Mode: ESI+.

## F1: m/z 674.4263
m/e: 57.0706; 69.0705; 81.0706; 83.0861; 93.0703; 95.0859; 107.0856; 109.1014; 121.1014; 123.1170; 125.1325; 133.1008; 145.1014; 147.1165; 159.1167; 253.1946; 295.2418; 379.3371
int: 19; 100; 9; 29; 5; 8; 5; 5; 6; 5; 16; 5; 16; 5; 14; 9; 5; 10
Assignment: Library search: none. Ranked ion formulas (unconfirmed): C38H60NO9+, score 0.64. The first would be C38H59NO9 as [M+H]+. Low-mass fragments fit 159.1167 C12H15+, 145.1014 C11H13+, 125.1325 C9H17+, 121.1014 C9H13+, 107.0856 C8H11+, 95.0859 C7H11+, 83.0861 C6H11+, 69.0705 C5H9+. Retention time: 6.2 min.

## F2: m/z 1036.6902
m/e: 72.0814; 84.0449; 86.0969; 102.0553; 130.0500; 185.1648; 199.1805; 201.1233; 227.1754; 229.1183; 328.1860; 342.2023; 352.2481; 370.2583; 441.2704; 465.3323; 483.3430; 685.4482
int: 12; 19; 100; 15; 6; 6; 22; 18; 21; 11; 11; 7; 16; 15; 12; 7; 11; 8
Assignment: C53H94N7O13+; most likely C53H93N7O13 as [M+H]+. No structure assigned. (p = 1.00). Retention time: 6.2 min.
Candidates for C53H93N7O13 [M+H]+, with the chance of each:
Surfactin C, CC(C)CCCCCCCCCC1CC(O)=NC(CCC(=O)O)C(O)=NC(CC(C)C)C(O)=NC(CC(C)C)C(O)=NC(C(C)C)C(O)=NC(CC(=O)O)C(O)=NC(CC(C)C)C(O)=NC(CC(C)C)C(=O)O1 (0.30)
CCCCCCCCCCCCC1CC(=O)NC(CCC(=O)O)C(=O)NC(CC(C)C)C(=O)NC(CC(C)C)C(=O)NC(C(C)C)C(=O)NC(CC(=O)O)C(=O)NC(CC(C)C)C(=O)NC(CC(C)C)C(=O)O1 (0.15)
CC(C)CCCCCCCCCCC1OC(=O)C(CC(C)C)NC(=O)C(CC(C)C)NC(=O)C(CC(=O)O)NC(=O)C(C(C)C)NC(=O)C(CC(C)C)NC(=O)C(CC(C)C)NC(=O)C(CCC(=O)O)NC1=O (0.07)
CCC(C)CCCCCCCCC1CC(O)=NC(CCC(=O)O)C(O)=NC(CC(C)C)C(O)=NC(CC(C)C)C(O)=NC(C(C)C)C(O)=NC(CC(=O)O)C(O)=NC(CC(C)C)C(O)=NC(CC(C)C)C(=O)O1 (0.06)
CCC(C)CCCCCCCCC1CC(=O)NC(CCC(=O)O)C(=O)NC(CC(C)C)C(=O)NC(CC(C)C)C(=O)NC(C(C)C)C(=O)NC(CC(=O)O)C(=O)NC(CC(C)C)C(=O)NC(C(C)CC)C(=O)O1 (0.05)
other (0.37)

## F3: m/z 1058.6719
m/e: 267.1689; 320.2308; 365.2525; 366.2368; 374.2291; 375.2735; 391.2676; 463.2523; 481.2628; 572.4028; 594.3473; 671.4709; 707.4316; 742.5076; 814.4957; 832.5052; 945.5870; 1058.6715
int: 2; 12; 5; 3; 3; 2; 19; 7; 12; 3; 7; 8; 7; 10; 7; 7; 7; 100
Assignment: C53H93N7NaO13+; most likely C53H93N7O13 as [M+Na]+. No structure assigned. Class: Peptidomimetics. (p = 0.99). Retention time: 6.3 min.
Candidates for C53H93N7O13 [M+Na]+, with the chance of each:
Surfactin C, CC(C)CCCCCCCCCC1CC(O)=NC(CCC(=O)O)C(O)=NC(CC(C)C)C(O)=NC(CC(C)C)C(O)=NC(C(C)C)C(O)=NC(CC(=O)O)C(O)=NC(CC(C)C)C(O)=NC(CC(C)C)C(=O)O1 (0.30)
CC(C)CCCCCCCCCCC1OC(=O)C(CC(C)C)NC(=O)C(CC(C)C)NC(=O)C(CC(=O)O)NC(=O)C(C(C)C)NC(=O)C(CC(C)C)NC(=O)C(CC(C)C)NC(=O)C(CCC(=O)O)NC1=O (0.10)
CCCCCCCCCCCCC1CC(=O)NC(CCC(=O)O)C(=O)NC(CC(C)C)C(=O)NC(CC(C)C)C(=O)NC(C(C)C)C(=O)NC(CC(=O)O)C(=O)NC(CC(C)C)C(=O)NC(CC(C)C)C(=O)O1 (0.10)
CCC(C)CCCCCCCCC1CC(O)=NC(CCC(=O)O)C(O)=NC(CC(C)C)C(O)=NC(CC(C)C)C(O)=NC(C(C)C)C(O)=NC(CC(=O)O)C(O)=NC(CC(C)C)C(O)=NC(CC(C)C)C(=O)O1 (0.06)
CCC(C)CCCCCCCCC1CC(=O)NC(CCC(=O)O)C(=O)NC(CC(C)C)C(=O)NC(CC(C)C)C(=O)NC(C(C)C)C(=O)NC(CC(=O)O)C(=O)NC(CC(C)C)C(=O)NC(C(C)CC)C(=O)O1 (0.06)
other (0.38)

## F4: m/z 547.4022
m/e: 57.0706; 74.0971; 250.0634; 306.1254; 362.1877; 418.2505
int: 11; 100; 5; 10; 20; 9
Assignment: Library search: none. Ranked ion formulas (unconfirmed): C32H56N2O3P+, score 0.11. Low-mass fragments fit 74.0971 C4H12N+. Retention time: 6.3 min.

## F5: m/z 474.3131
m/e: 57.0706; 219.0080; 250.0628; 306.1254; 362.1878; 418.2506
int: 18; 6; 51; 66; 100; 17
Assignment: Best ion formula, uncertain: C28H45NO3P+. (p = 0.72). Retention time: 6.3 min.
Candidates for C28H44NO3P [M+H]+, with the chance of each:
CC(C)(C)c1ccc(OP(N)(=O)Oc2ccc(C(C)(C)C)cc2C(C)(C)C)c(C(C)(C)C)c1 (in silico) (0.18)
other (0.82)

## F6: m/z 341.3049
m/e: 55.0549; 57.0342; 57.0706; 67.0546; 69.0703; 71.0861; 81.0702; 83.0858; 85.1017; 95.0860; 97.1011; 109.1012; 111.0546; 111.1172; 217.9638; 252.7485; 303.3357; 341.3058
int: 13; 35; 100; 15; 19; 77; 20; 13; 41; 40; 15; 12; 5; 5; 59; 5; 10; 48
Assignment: Likely the lipid MG 18:0 (C21H42O4, [M+H-H2O]+). (p = 0.80). Retention time: 6.3 min.

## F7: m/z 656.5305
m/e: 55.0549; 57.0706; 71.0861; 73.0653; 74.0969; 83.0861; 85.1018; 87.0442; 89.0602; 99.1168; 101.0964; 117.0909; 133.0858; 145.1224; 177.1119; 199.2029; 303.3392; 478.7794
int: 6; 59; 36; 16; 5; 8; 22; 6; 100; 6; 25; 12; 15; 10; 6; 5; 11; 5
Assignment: [M+NH4]+ of C34H70O10; a weak lead is CCCCCCCCCCCCCCCCOCCOCCOCCOCCOCCOCCOCCOCCOCCO or something close to it. (p = 0.70). Retention time: 6.3 min.
Candidates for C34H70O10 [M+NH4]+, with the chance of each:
CCCCCCCCCCCCCCCCOCCOCCOCCOCCOCCOCCOCCOCCOCCO (0.70)
other (0.30)

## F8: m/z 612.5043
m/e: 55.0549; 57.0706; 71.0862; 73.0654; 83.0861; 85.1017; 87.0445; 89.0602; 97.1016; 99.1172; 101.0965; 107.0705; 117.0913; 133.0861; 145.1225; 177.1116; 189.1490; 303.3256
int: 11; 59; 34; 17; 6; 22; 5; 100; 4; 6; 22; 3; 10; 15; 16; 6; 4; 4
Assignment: [M+NH4]+ of C32H66O9; a weak lead is CCCCCCCCCCCCOCCOCCOCCOCCOCCOCCOCCOCCOCCCC or something close to it. (p = 0.66). Retention time: 6.3 min.
Candidates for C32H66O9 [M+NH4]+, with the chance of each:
CCCCCCCCCCCCOCCOCCOCCOCCOCCOCCOCCOCCOCCCC (0.66)
CCCCCCCCCCCCCCCCOCCOCCOCCOCCOCCOCCOCCOCCO (0.04)
other (0.30)

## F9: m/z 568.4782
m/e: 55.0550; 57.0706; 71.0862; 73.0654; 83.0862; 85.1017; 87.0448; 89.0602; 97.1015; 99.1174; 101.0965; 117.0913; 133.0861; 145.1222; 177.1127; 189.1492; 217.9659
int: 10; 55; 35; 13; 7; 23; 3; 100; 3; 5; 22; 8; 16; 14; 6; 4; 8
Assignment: [M+NH4]+ of C30H62O8; a weak lead is CCCCCCCCCCCCOCCOCCOCCOCCOCCOCCOCCOCCCC or something close to it. Class: Organooxygen compounds. (p = 0.61). Retention time: 6.4 min.
Candidates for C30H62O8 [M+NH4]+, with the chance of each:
CCCCCCCCCCCCOCCOCCOCCOCCOCCOCCOCCOCCCC (0.61)
other (0.39)

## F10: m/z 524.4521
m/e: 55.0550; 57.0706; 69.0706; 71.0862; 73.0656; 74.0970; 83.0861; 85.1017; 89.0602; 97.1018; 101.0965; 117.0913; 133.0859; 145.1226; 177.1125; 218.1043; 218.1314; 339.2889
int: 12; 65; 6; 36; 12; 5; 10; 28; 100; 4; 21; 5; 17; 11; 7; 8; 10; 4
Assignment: [M+NH4]+ of C28H58O7; a weak lead is CCCCCCCCCCCCCCCCOCCOCCOCCOCCOCCOCCO or something close to it. (p = 0.64). Retention time: 6.4 min.
Candidates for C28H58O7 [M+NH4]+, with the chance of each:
CCCCCCCCCCCCCCCCOCCOCCOCCOCCOCCOCCO (0.64)
other (0.36)

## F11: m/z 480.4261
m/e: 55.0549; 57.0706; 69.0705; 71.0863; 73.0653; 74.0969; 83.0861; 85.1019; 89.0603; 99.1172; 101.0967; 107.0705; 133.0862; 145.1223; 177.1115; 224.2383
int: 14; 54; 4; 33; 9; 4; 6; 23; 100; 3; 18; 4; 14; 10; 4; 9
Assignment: [M+NH4]+ of C26H54O6; a weak lead is CCCCCCCCCCCCOCCOCCOCCOCCOCCOCCCC or something close to it. (p = 0.68). Retention time: 6.4 min.
Candidates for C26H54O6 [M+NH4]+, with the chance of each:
CCCCCCCCCCCCOCCOCCOCCOCCOCCOCCCC (0.68)
other (0.32)

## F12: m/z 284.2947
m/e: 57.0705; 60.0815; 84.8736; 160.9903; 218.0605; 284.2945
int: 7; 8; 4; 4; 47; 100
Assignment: C18H38NO+; most likely C18H37NO as [M+H]+. No structure assigned. Retention time: 6.4 min.

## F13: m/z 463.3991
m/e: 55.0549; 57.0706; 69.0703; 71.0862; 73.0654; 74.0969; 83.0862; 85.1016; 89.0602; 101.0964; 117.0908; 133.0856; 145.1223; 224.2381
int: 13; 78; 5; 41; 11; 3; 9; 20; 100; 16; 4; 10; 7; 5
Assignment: [M+H]+ of C26H54O6; a weak lead is CCCCCCCCCCCCOCCOCCOCCOCCOCCOCCCC or something close to it. (p = 0.56). Retention time: 6.4 min.
Candidates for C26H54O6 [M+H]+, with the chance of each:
CCCCCCCCCCCCOCCOCCOCCOCCOCCOCCCC (0.56)
2-[2-[2-[2-(2-hexadecoxyethoxy)ethoxy]ethoxy]ethoxy]ethanol, CCCCCCCCCCCCCCCCOCCOCCOCCOCCOCCO (0.15)
CCCCCCCCCCOCCOCCOCCOCCOCCOCCCCCC (0.04)
other (0.25)

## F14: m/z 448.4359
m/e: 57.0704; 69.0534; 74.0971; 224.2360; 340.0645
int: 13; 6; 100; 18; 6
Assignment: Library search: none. No confident formula. Low-mass fragments fit 74.0971 C4H12N+, 57.0704 C4H9+. Retention time: 6.4 min.

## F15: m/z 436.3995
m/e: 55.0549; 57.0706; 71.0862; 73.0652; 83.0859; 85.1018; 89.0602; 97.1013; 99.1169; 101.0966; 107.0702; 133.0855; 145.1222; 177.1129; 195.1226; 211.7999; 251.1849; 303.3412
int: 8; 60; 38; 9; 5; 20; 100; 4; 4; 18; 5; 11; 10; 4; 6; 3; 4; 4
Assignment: [M+NH4]+ of C24H50O5; a weak lead is 1-[2-[2-[2-(2-butoxyethoxy)ethoxy]ethoxy]ethoxy]dodecane, CCCCCCCCCCCCOCCOCCOCCOCCOCCCC or something close to it. (p = 0.65). Retention time: 6.4 min.
Candidates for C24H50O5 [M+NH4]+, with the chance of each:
1-[2-[2-[2-(2-butoxyethoxy)ethoxy]ethoxy]ethoxy]dodecane, CCCCCCCCCCCCOCCOCCOCCOCCOCCCC (0.65)
other (0.35)

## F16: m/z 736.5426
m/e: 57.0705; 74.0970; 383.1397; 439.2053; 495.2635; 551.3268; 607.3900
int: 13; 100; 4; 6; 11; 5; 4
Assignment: Best ion formula, uncertain: C51H71NNaO+. This scan alone may not settle the call. (p = 0.86). Retention time: 6.5 min.

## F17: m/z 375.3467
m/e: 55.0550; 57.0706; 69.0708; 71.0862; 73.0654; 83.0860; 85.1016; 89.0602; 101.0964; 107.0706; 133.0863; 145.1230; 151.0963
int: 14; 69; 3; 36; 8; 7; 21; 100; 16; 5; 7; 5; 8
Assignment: [M+H]+ of C22H46O4; a weak lead is 1-[2-[2-(2-butoxyethoxy)ethoxy]ethoxy]dodecane, CCCCCCCCCCCCOCCOCCOCCOCCCC or something close to it. Class: Organooxygen compounds. (p = 0.63). Retention time: 6.5 min.
Candidates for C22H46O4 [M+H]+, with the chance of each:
1-[2-[2-(2-butoxyethoxy)ethoxy]ethoxy]dodecane, CCCCCCCCCCCCOCCOCCOCCOCCCC (0.63)
2-[2-(2-hexadecoxyethoxy)ethoxy]ethanol, CCCCCCCCCCCCCCCCOCCOCCOCCO (0.09)
other (0.28)

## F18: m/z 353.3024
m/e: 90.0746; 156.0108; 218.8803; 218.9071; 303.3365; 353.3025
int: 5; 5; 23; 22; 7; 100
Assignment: The ion is C20H42NaO3+. Another ion of the same compound would help confirm this. Retention time: 6.5 min.

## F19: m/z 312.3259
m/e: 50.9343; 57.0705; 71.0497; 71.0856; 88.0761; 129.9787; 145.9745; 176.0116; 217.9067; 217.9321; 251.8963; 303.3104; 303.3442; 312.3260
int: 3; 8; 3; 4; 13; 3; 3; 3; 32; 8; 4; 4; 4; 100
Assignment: Best ion formula, uncertain: C20H42NO+. Retention time: 6.5 min.

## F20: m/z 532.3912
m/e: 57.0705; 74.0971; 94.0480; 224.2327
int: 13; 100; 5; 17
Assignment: The ion is C32H55NO3P+. This scan alone may not settle the call. (p = 0.90). Retention time: 6.5 min.

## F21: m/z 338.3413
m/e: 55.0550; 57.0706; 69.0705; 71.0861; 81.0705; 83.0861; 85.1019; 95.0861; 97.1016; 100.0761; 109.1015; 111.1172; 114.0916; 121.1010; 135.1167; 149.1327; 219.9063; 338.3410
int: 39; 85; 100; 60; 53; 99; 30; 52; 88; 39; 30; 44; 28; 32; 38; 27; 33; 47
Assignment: C22H44NO+; most likely C22H43NO as [M+H]+. No structure assigned. (p = 0.93). Retention time: 6.6 min.

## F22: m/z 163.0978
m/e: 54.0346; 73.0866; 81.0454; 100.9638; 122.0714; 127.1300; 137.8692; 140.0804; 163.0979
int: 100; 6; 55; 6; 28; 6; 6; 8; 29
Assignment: C8H11N4+; most likely C8H10N4 as [M+H]+. No structure assigned. (p = 0.87). Retention time: 6.9 min.

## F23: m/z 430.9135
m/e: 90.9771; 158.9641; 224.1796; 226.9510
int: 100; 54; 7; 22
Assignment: Reads as salt cluster ion (C6H6O12Na7+). (p = 0.84). Retention time: 8.1 min.

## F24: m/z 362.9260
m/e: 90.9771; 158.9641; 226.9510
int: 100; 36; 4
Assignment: Reads as salt cluster ion (C5H5O10Na6+). (p = 0.94). Retention time: 8.1 min.

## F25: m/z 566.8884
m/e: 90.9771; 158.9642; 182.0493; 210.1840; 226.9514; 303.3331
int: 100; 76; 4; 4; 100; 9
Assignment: Reads as inorganic or metal-containing ion. (p = 0.80). Retention time: 8.1 min.

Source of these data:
The study covers: Botrytis cinerea, Bacillus subtilis
Instrument: Q Exactive HF
This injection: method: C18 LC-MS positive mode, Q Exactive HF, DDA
Study: Botrytis-Bacillus - Interaction
